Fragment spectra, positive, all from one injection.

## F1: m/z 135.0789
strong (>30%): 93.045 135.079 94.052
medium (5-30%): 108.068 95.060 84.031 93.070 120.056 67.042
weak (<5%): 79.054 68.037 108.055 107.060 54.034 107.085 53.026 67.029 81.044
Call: Neutral losses: HCN to 108.068. Low-mass fragments fit 95.060 C5H7N2+, 93.070 C7H9+, 93.045 C5H5N2+. tR 9.1 min.

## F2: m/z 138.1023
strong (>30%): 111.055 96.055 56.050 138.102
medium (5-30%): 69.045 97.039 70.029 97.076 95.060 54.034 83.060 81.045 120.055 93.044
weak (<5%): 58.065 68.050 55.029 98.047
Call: Likely formula C7H11N3 ([M+H]+, ion C7H12N3+). tR 9.1 min.
Fragment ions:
54.034: C3H4N+
56.050: C3H6N+
58.065: C3H8N+
68.050: C4H6N+
69.045: C3H5N2+
81.045: C4H5N2+
83.060: C4H7N2+
93.044: C5H5N2+
95.060: C5H7N2+
96.055: C4H6N3+
97.076: C5H9N2+
138.102: C7H12N3+ (precursor)
Possible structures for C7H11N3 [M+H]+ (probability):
Isaxonine, CC(C)Nc1ncccn1 7%
N'-(ethenyliminomethyl)-N-ethylideneethanimidamide, C=CN=CN=C(C)N=CC 4%
something else 89%

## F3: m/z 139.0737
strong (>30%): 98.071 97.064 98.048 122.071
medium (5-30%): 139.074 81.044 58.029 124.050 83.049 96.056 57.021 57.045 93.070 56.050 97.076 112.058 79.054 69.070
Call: Neutral losses: C2H2O to 97.064. Low-mass fragments fit 124.050 C5H6N3O+, 122.071 C6H8N3+, 98.071 C4H8N3+, 97.076 C5H9N2+, 93.070 C7H9+, 83.049 C5H7O+, 81.044 C4H5N2+, 79.054 C6H7+, 69.070 C5H9+. tR 9.4 min.

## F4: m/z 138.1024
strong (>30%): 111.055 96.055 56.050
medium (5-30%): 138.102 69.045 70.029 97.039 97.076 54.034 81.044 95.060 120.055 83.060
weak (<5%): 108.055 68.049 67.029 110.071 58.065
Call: Likely formula C7H11N3 ([M+H]+, ion C7H12N3+). tR 9.4 min.

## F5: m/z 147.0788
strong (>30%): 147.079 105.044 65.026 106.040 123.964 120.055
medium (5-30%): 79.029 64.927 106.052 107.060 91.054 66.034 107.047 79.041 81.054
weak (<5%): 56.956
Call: Low-mass fragments fit 120.055 C6H6N3+, 107.060 C6H7N2+, 106.040 C5H4N3+, 105.044 C6H5N2+, 91.054 C7H7+, 79.029 C4H3N2+. tR 9.4 min.

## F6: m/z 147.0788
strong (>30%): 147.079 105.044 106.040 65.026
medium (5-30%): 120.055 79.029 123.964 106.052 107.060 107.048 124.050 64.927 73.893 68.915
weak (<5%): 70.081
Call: Low-mass fragments fit 120.055 C6H6N3+, 107.060 C6H7N2+, 106.040 C5H4N3+, 105.044 C6H5N2+, 79.029 C4H3N2+. tR 9.3 min.

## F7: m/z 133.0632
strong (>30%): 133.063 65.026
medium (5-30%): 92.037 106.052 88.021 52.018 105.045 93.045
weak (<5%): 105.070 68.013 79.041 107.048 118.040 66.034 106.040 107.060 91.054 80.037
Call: Neutral losses: HCN to 106.052. Low-mass fragments fit 118.040 C6H4N3+, 106.040 C5H4N3+, 105.070 C8H9+, 105.045 C6H5N2+, 93.045 C5H5N2+, 91.054 C7H7+, 66.034 C4H4N+. tR 9.4 min.

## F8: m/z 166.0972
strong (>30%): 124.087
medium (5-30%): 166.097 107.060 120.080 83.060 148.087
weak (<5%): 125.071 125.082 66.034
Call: Likely formula C8H11N3O ([M+H]+, ion C8H12N3O+). tR 9.2 min.
Fragment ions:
83.060: C4H7N2+
107.060: C6H7N2+
124.087: C6H10N3+
148.087: C8H10N3+
166.097: C8H12N3O+ (precursor)

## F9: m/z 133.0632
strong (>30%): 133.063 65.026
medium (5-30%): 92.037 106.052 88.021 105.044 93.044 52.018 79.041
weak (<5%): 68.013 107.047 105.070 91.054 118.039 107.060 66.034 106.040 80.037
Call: Neutral losses: HCN to 106.052. Low-mass fragments fit 118.039 C6H4N3+, 106.040 C5H4N3+, 105.070 C8H9+, 105.044 C6H5N2+, 93.044 C5H5N2+, 91.054 C7H7+, 66.034 C4H4N+. tR 9.3 min.

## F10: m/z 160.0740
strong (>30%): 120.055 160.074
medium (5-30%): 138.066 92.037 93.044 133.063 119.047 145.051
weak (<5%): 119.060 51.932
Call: Neutral losses: HCN to 133.063. Low-mass fragments fit 120.055 C6H6N3+, 93.044 C5H5N2+. tR 9.3 min.

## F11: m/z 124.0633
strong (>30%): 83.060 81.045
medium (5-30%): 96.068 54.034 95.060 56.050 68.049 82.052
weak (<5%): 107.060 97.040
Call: Neutral losses: CO to 96.068. Low-mass fragments fit 95.060 C5H7N2+, 83.060 C4H7N2+, 81.045 C4H5N2+, 68.049 C4H6N+, 56.050 C3H6N+, 54.034 C3H4N+. tR 9.3 min.

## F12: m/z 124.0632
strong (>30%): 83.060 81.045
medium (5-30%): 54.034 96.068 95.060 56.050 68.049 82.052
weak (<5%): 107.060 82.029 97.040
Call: Neutral losses: CO to 96.068. Low-mass fragments fit 95.060 C5H7N2+, 83.060 C4H7N2+, 81.045 C4H5N2+, 68.049 C4H6N+, 56.050 C3H6N+, 54.034 C3H4N+. tR 9.1 min.

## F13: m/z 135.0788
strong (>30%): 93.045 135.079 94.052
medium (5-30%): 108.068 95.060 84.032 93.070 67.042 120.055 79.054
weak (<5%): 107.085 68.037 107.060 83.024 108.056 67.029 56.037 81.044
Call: Neutral losses: HCN to 108.068. Low-mass fragments fit 120.055 C6H6N3+, 95.060 C5H7N2+, 93.070 C7H9+, 93.045 C5H5N2+, 79.054 C6H7+. tR 9.2 min.

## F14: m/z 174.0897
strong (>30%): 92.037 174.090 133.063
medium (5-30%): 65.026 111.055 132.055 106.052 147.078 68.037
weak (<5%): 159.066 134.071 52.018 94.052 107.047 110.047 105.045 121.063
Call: Low-mass fragments fit 132.055 C7H6N3+. tR 9.3 min.

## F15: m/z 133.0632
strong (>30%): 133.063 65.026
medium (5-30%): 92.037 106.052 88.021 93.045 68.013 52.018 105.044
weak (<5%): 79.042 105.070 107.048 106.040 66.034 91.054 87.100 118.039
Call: Neutral losses: HCN to 106.052. Low-mass fragments fit 118.039 C6H4N3+, 105.070 C8H9+, 105.044 C6H5N2+, 93.045 C5H5N2+, 91.054 C7H7+, 66.034 C4H4N+. tR 9.2 min.

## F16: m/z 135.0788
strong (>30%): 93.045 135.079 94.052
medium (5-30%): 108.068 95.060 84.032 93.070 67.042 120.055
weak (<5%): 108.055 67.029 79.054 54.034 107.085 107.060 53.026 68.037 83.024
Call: Neutral losses: HCN to 108.068. Low-mass fragments fit 120.055 C6H6N3+, 95.060 C5H7N2+, 93.070 C7H9+, 93.045 C5H5N2+. tR 9.4 min.

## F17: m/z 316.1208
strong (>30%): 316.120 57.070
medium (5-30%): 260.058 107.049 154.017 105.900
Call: [M+H]+ of C17H18ClN3O; best candidate, uncertain: Bumetrizole, Cc1cc(-n2nc3ccc(Cl)cc3n2)c(O)c(C(C)(C)C)c1. Class: Azoles. tR 9.5 min.
Fragment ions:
57.070: C4H9+
107.049: C7H7O+
154.017: C6H5ClN3+
260.058: C13H11ClN3O+
316.120: C17H19ClN3O+ (precursor)
Possible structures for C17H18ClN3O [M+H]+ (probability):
Bumetrizole, Cc1cc(-n2nc3ccc(Cl)cc3n2)c(O)c(C(C)(C)C)c1 58%
Cc1cc(-n2n3c4ccc(Cl)cc4n23)c(O)c(C(C)(C)C)c1 6%
2-tert-butyl-3-(5-chlorobenzotriazol-2-yl)-5-methylphenol, Cc1cc(O)c(C(C)(C)C)c(-n2nc3ccc(Cl)cc3n2)c1 4%
4-tert-butyl-2-(5-chlorobenzotriazol-2-yl)-6-methylphenol, Cc1cc(C(C)(C)C)cc(-n2nc3ccc(Cl)cc3n2)c1O 3%
something else 29%

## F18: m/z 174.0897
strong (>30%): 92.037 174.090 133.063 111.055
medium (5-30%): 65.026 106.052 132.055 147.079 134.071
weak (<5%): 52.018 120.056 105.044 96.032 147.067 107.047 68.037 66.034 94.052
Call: Low-mass fragments fit 134.071 C7H8N3+, 132.055 C7H6N3+. tR 9.2 min.

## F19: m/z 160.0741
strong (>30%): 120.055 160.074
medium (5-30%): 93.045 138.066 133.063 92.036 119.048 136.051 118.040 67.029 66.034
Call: Neutral losses: HCN to 133.063. Low-mass fragments fit 120.055 C6H6N3+, 118.040 C6H4N3+, 93.045 C5H5N2+, 66.034 C4H4N+. tR 9.2 min.

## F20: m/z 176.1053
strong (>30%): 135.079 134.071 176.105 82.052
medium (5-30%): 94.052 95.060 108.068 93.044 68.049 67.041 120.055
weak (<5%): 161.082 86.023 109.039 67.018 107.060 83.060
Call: Low-mass fragments fit 134.071 C7H8N3+, 120.055 C6H6N3+, 68.049 C4H6N+. tR 9.3 min.

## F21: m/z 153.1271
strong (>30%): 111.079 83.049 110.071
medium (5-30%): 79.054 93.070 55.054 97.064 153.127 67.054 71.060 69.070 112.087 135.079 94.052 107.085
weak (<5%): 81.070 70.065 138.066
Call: Composition C10H17O+; not identified further. Much of the strong signal is not assigned to this ion. tR 9.3 min.

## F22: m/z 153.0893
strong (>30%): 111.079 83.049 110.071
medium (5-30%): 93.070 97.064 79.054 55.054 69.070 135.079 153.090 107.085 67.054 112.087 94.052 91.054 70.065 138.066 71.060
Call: Composition C9H13O2+; not identified further. tR 9.3 min.
Fragment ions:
55.054: C4H7+
67.054: C5H7+
69.070: C5H9+
79.054: C6H7+
83.049: C5H7O+
91.054: C7H7+
93.070: C7H9+
97.064: C6H9O+
107.085: C8H11+
153.090: C9H13O2+ (precursor)

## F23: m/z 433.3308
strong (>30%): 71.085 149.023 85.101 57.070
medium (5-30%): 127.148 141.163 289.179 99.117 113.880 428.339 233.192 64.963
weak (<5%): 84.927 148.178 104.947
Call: Likely formula C27H44O4 ([M+H]+, ion C27H45O4+). Class: Benzene and substituted derivatives. tR 9.4 min.
Fragment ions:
57.070: C4H9+
71.085: C5H11+
85.101: C6H13+
99.117: C7H15+
127.148: C9H19+
141.163: C10H21+
149.023: C8H5O3+
289.179: C18H25O3+
Possible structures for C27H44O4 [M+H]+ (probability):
CC(C)CCCCCCCOC(=O)c1ccccc1C(=O)OCCCCCCC(C)C 14%
2-O-decyl 1-O-nonyl benzene-1,2-dicarboxylate, CCCCCCCCCCOC(=O)c1ccccc1C(=O)OCCCCCCCCC 9%
something else 77%

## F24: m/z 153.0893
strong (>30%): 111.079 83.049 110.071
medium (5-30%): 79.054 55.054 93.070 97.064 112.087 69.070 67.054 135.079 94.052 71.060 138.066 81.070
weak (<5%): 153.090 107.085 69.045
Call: Composition C9H13O2+; not identified further. Much of the strong signal is not assigned to this ion. tR 9.2 min.

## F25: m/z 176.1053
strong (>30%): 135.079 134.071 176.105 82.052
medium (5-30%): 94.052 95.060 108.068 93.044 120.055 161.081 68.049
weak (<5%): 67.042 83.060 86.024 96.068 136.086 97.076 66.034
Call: Low-mass fragments fit 134.071 C7H8N3+, 120.055 C6H6N3+, 68.049 C4H6N+. tR 9.2 min.

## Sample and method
Mass spectrometer: Q Exactive
Run type: blank
Title: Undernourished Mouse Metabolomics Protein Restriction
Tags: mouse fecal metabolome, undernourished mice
